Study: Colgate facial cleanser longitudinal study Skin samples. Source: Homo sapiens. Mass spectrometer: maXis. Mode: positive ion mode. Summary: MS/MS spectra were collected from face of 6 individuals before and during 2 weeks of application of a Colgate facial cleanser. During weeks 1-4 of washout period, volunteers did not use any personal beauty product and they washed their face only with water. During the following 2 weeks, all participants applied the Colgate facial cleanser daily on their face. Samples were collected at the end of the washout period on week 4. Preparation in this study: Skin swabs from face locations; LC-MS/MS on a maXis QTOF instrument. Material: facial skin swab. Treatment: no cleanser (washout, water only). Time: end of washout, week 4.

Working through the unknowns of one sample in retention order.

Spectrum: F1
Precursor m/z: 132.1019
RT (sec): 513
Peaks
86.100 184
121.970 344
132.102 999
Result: Tentative composition C6H14NO2+. A better scan would help confirm this.

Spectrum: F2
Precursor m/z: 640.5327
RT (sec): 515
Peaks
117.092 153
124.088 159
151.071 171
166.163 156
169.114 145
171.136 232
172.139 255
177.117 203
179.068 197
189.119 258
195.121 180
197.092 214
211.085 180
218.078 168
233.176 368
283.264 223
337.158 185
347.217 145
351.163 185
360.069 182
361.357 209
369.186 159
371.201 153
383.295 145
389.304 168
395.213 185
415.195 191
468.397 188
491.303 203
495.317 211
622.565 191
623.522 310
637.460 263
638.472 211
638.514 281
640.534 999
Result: Tentative composition C34H74NO9+. A better scan would help confirm this. Much of the strong signal is not assigned to this ion.

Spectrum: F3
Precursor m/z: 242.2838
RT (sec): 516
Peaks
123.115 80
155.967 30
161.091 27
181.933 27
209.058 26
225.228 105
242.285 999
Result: Ion formula C16H36N+; adduct and structure open.

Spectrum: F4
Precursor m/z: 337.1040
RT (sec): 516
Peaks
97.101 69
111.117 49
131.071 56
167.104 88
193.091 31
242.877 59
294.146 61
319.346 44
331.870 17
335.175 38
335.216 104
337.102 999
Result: Tentative composition C18H18NaO5+. A better scan would help confirm this.

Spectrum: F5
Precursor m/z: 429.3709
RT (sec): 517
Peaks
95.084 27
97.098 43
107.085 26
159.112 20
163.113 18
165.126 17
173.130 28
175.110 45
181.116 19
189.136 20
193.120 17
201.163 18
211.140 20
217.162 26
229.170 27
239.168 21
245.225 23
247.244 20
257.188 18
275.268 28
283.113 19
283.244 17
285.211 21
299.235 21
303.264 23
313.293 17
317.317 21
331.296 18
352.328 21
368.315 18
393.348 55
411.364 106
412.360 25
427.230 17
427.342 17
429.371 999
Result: Ion formula C29H49O2+; adduct and structure open.

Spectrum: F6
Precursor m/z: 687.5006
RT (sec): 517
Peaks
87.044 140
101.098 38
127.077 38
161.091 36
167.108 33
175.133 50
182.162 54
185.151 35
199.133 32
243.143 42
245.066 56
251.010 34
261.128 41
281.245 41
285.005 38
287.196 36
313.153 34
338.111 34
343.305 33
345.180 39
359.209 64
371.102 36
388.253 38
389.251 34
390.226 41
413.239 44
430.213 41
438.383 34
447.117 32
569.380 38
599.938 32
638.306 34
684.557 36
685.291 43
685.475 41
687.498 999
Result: Small ions: 167.108 C10H15O2+, 161.091 C6H13N2O3+, 87.044 C4H7O2+.

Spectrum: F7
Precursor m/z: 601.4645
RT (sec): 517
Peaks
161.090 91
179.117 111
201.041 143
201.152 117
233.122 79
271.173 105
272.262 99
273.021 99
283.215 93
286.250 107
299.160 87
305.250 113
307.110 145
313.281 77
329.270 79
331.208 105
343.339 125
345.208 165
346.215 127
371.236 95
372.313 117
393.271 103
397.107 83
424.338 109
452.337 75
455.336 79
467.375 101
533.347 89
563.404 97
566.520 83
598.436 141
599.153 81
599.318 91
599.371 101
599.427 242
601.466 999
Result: Tentative composition C32H66NaO8+. This ion alone may not settle the call.

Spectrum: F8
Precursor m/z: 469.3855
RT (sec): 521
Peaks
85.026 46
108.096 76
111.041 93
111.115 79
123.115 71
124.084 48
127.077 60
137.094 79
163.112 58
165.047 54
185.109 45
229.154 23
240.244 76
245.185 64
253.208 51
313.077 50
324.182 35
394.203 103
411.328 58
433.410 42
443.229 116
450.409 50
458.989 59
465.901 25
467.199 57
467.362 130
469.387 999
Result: Tentative composition C26H54NaO5+. This ion alone may not settle the call.

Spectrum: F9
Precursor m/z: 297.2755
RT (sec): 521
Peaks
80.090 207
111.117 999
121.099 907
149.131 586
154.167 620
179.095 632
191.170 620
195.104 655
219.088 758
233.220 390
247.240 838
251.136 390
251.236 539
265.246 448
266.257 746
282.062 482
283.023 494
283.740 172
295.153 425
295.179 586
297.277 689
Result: Ion formula C19H37O2+; adduct and structure open. A better scan would help confirm this. Much of the strong signal is not assigned to this ion.

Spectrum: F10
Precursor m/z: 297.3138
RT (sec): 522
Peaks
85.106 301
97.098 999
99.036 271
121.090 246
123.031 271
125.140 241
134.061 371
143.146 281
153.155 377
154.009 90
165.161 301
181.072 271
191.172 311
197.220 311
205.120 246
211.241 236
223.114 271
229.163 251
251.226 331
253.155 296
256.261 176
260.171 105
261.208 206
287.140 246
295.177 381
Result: Ion formula C20H41O+; adduct and structure open. A better scan would help confirm this. Much of the strong signal is not assigned to this ion.

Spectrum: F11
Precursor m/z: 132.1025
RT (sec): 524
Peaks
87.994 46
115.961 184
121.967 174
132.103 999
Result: Tentative composition C6H14NO2+. A better scan would help confirm this.

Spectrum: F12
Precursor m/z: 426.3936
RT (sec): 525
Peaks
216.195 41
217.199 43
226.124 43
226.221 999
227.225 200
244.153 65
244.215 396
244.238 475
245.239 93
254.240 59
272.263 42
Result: Tentative composition C26H52NO3+. Much of the strong signal is not assigned to this ion.

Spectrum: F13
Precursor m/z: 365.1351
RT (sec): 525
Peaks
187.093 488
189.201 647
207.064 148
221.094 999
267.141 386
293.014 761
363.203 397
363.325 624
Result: Ion formula C20H22NaO5+; adduct and structure open. This ion alone may not settle the call.

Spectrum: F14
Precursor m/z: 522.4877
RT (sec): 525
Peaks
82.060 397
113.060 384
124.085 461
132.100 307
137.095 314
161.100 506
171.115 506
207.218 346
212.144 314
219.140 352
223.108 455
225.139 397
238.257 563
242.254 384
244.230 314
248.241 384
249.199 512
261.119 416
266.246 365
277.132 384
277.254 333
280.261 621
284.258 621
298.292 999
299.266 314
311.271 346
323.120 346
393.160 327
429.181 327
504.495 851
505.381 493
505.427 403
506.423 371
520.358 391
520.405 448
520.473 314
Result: Ion formula C33H64NO3+; adduct and structure open. A better scan would help confirm this. Much of the strong signal is not assigned to this ion.

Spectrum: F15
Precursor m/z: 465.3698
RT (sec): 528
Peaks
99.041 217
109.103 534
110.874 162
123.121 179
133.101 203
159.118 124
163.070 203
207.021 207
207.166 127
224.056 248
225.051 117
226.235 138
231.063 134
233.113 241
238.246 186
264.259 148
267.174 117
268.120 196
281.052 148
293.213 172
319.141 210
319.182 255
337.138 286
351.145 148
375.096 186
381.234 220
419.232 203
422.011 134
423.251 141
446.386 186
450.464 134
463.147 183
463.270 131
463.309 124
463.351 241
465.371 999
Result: Ion formula C30H50NaO2+; adduct and structure open. This ion alone may not settle the call. Much of the strong signal is not assigned to this ion.

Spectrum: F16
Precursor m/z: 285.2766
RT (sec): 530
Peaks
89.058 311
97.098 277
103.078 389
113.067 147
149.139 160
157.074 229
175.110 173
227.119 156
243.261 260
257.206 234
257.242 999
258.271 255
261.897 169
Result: Tentative composition C18H37O2+. Much of the strong signal is not assigned to this ion.
